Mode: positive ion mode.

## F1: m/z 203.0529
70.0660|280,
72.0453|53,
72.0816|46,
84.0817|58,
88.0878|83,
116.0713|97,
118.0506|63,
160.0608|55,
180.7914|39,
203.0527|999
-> Low-mass fragments fit 72.0453 C3H6NO+. tR 1.0 min.

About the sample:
Organism: Mus musculus
Instrument: Q Exactive
Preparation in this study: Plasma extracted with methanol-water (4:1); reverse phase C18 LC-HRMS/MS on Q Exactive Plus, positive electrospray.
Treatment: antibiotics
Strain: C57Bl/6j
Method: C18 positive, Q Exactive Plus
Health: healthy
Extract: methanol-water (4:1)
Material: blood plasma
Study: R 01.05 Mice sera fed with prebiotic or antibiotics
Tags: C57Bl/6, Mice, plasma
Accession: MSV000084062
